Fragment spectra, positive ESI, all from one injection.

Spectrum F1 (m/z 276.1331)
strong (>30%): 162.055 [C9H8NO2+]
medium (5-30%): 100.076 [C5H10NO+] 115.087 [C5H11N2O+] 254.060
weak (<5%): 73.982 88.076 106.086 109.065 109.985 122.022 125.867 149.012 205.872 211.940 220.045 225.905 233.091 240.123
Result: Best ion formula, uncertain: C14H18N3O3+. Observed at 3.2 min.

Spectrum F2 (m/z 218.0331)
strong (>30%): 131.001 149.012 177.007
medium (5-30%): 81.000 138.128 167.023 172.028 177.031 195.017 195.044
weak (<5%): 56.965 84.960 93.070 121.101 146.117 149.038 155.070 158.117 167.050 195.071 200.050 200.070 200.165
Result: Likely metal adduct ion. Observed at 3.1 min.

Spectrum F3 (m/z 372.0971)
strong (>30%): 111.044 [C6H7O2+] 129.055 [C6H9O3+] 182.024 196.037 [C10H7NNaO2+]
medium (5-30%): 57.070 [C4H9+] 70.065 [C4H8N+] 71.086 [C5H11+] 84.081 [C5H10N+] 86.097 [C5H12N+] 101.060 [C5H9O2+] 106.065 [C7H8N+] 128.047 [C7H7NNa+] 133.086 147.065 [C6H11O4+] 148.060 [C5H10NO4+] 213.062 [C10H10N2NaO2+] 277.094 [C15H14N2NaO2+] 355.073 [C16H16N2NaO4S+]
weak (<5%): 129.103 131.136 201.045 266.127 [C14H17N3NaO+] 296.844
Result: [M+Na]+ of C16H19N3O4S; probably Ampicillin, CC1(C)SC2C(NC(=O)C(N)c3ccccc3)C(=O)N2C1C(=O)O or a near isomer. Class: Lactams. Observed at 2.9 min.
Chance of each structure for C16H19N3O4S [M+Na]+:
  Ampicillin, CC1(C)SC2C(NC(=O)C(N)c3ccccc3)C(=O)N2C1C(=O)O, p=0.84
  CC1(C(=O)O)CSC2C(NC(=O)C(N)c3ccccc3)C(=O)N2C1, p=0.05
  not listed, p=0.11

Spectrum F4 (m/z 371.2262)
strong (>30%): 89.060 [C4H9O2+] 133.086 [C6H13O3+]
medium (5-30%): 71.086 [C5H11+] 101.060 [C5H9O2+] 111.044 [C6H7O2+] 129.055 [C6H9O3+] 147.065 [C6H11O4+]
weak (<5%): 50.920 55.055 57.070 70.065 84.081 87.044 171.079 177.112 193.120 239.123 302.722 353.148
Result: [M+H]+ of C16H34O9, probably Octaethylene glycol, OCCOCCOCCOCCOCCOCCOCCOCCO. Observed at 3.0 min.
Chance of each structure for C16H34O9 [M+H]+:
  Octaethylene glycol, OCCOCCOCCOCCOCCOCCOCCOCCO, p=0.84
  not listed, p=0.16

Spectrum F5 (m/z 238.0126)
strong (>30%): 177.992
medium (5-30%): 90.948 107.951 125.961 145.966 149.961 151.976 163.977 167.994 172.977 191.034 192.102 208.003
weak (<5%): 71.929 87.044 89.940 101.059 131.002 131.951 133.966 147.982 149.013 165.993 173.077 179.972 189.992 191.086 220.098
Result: Likely inorganic or metal-containing ion. Observed at 3.0 min.

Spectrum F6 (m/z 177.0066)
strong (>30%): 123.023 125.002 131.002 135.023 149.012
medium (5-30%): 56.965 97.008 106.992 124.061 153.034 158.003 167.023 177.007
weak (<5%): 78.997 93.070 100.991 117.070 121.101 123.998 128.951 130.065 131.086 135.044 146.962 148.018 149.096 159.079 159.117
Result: Probably not a sample metabolite as such: calcium adduct ion, CaC5H8NO2Na+. Observed at 3.0 min.

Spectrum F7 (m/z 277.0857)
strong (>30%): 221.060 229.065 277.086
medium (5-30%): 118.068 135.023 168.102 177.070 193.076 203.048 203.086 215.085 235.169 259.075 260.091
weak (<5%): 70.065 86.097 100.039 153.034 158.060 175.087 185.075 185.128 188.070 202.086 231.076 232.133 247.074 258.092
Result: Mass differences fit H2O to 259.075, C2H2O3 to 203.086. Formula candidates: C18H13O3+ 0.57. If C18H13O3+: main product ions: 259.075 C18H11O2+, 229.065 C17H9O+, 221.060 C15H9O2+, 215.085 C17H11+, 203.086 C16H11+, 177.070 C14H9+. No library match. Observed at 3.0 min.

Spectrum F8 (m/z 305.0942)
strong (>30%): 146.060 [C9H8NO+] 160.042 [C6H10NO2S+] 259.087
medium (5-30%): 70.065 [C4H8N+] 91.054 [C7H7+] 99.044 [C5H7O2+] 100.076 [C5H10NO+] 113.060 [C6H9O2+] 120.081 [C8H10N+] 121.011 [C7H5S+] 128.070 [C6H10NO2+] 137.070 [C7H9N2O+] 141.048 [C6H9N2S+] 142.086 [C7H12NO2+] 150.037 [C8H8NS+] 162.036 [C9H8NS+] 164.071 [C9H10NO2+] 185.117 187.054 [C7H11N2O2S+] 193.115 206.050 231.074 258.114 278.011 287.101 287.138
Result: Likely formula C15H16N2O3S ([M+H]+, ion C15H17N2O3S+). Observed at 3.0 min.
Chance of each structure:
  CC1(C)SC2C(N=Cc3ccccc3)C(=O)N2C1C(=O)O as [M+H]+ (in silico), p=0.15
  CC1(C)SC2N(C(=O)C2(N)C(O)c2ccccc2)C1C(=O)O as [M+H-H2O]+, p=0.07
  not listed, p=0.78

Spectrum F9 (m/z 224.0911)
strong (>30%): 122.060 [C7H8NO+] 164.070 [C9H10NO2+] 182.081 [C9H12NO3+]
medium (5-30%): 58.065 [C3H8N+] 93.070 [C7H9+] 101.060 [C5H9O2+] 113.964 121.065 [C8H9O+] 124.039 [C6H6NO2+] 131.974 141.921 141.958 155.975 159.932 159.969 165.055 [C9H9O3+] 177.956 200.972 206.081 [C11H12NO3+] 224.092 [precursor]
weak (<5%): 60.081 [C3H10N+] 79.054 123.055 138.055 149.011 156.983 188.070 201.072
Result: Likely formula C11H13NO4 ([M+H]+, ion C11H14NO4+). This scan alone may not settle the call. Observed at 3.2 min.

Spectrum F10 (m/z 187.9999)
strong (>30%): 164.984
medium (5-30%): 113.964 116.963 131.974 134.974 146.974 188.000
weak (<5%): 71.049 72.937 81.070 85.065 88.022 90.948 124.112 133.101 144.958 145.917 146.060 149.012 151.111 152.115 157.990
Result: Likely inorganic or metal-containing ion. Observed at 3.1 min.

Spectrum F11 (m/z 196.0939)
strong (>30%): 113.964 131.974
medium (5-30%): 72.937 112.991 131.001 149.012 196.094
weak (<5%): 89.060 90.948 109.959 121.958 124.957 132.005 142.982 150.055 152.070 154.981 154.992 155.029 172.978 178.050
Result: Likely inorganic or metal-containing ion. This scan alone may not settle the call. Observed at 2.9 min.

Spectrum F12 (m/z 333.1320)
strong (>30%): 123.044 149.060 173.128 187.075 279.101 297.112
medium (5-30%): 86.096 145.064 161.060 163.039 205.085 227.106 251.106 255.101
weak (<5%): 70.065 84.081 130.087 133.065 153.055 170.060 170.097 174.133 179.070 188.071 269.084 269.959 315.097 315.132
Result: Mass differences fit 2 H2O to 297.112, 3 H2O to 279.101, C6H10O4 to 187.075. Small ions: 173.128 C8H17N2O2+, 123.044 C7H7O2+, 86.096 C5H12N+. Commonly read as 86.096 (leucine or isoleucine immonium), though other structures fit. No formula scored well. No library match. Observed at 3.2 min.

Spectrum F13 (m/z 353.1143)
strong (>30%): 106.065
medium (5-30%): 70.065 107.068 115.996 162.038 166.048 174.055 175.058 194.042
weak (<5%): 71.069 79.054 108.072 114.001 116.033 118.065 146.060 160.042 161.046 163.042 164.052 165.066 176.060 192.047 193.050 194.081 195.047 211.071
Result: Small ions: 106.065 C7H8N+, 70.065 C4H8N+. No formula scored well. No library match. Observed at 3.0 min.

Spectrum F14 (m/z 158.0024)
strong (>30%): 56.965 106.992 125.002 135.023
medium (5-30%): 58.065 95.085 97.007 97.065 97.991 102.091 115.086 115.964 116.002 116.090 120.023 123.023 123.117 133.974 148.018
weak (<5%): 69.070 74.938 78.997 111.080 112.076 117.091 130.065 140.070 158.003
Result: Probably not a sample metabolite as such: calcium adduct ion, CaC6H4N3+. Observed at 3.2 min.

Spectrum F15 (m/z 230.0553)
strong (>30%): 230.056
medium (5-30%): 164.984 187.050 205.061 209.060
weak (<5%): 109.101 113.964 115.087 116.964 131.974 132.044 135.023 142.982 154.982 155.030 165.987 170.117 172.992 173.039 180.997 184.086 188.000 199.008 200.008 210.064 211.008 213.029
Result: Mass differences fit NH3 to 213.029, HNCO to 187.050. No formula scored well. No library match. Observed at 3.2 min.

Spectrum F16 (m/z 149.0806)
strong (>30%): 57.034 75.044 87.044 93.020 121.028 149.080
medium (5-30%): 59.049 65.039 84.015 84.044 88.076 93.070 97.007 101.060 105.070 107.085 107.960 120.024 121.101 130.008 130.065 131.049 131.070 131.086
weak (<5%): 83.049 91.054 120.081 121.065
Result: Composition C6H13O4+; not identified further. Observed at 3.1 min.

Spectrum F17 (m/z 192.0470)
strong (>30%): 105.963 114.001 [C4H4NOS+] 164.053 [C9H10NS+] 192.048 [precursor]
medium (5-30%): 74.006 [C2H4NS+] 107.960 120.081 [C8H10N+] 128.019 133.065 [C9H9O+] 147.026 [C9H7S+] 149.953 167.963
weak (<5%): 86.006 [C3H4NS+] 106.966 110.009 118.065 121.011 130.065 132.081 139.982 146.030 146.060 151.001 151.950 151.977 167.977 169.011 169.960
Result: Best ion formula, uncertain: C10H10NOS+. This spectrum alone may not be enough to confirm it. Observed at 2.9 min.

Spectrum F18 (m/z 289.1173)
strong (>30%): 170.096 [C12H12N+] 216.102 [C13H14NO2+] 272.091 [C15H14NO4+]
medium (5-30%): 180.081 [C13H10N+] 188.070 [C11H10NO2+] 198.091 [C13H12NO+] 210.091 [C14H12NO+] 212.070 [C13H10NO2+] 226.086 [C14H12NO2+]
weak (<5%): 102.055 122.060 130.065 [C9H8N+] 140.070 [C7H10NO2+] 146.060 168.080 182.096 224.990 225.103 228.102 243.113 244.097 254.081 289.118 [precursor]
Result: [M+H]+ of C15H16N2O4; best candidate, uncertain: O=C(O)CCC1NC(C(=O)O)Cc2c1[nH]c1ccccc21. Class: Harmala alkaloids. Observed at 3.1 min.
Chance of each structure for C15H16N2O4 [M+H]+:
  O=C(O)CCC1NC(C(=O)O)Cc2c1[nH]c1ccccc21, p=0.59
  O=C(O)CCC1(C(=O)O)NCCc2c1[nH]c1ccccc21, p=0.04
  not listed, p=0.37

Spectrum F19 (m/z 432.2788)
strong (>30%): 89.060 [C4H9O2+] 133.086 [C6H13O3+]
medium (5-30%): 177.112 [C8H17O4+]
weak (<5%): 70.065 84.081 87.044 [C4H7O2+] 128.070 130.086 175.097
Result: [M+NH4]+ of C18H38O10, probably Nonaethylene glycol, OCCOCCOCCOCCOCCOCCOCCOCCOCCO. Class: Organooxygen compounds. Observed at 3.1 min.
Chance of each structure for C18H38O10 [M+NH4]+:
  Nonaethylene glycol, OCCOCCOCCOCCOCCOCCOCCOCCOCCO, p=0.87
  not listed, p=0.13

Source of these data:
Species: Ceratotherium simum
Instrument: Q Exactive
Material: feces
Extract: 50% methanol
Method: LC-MS/MS, Q Exactive, DDA
Data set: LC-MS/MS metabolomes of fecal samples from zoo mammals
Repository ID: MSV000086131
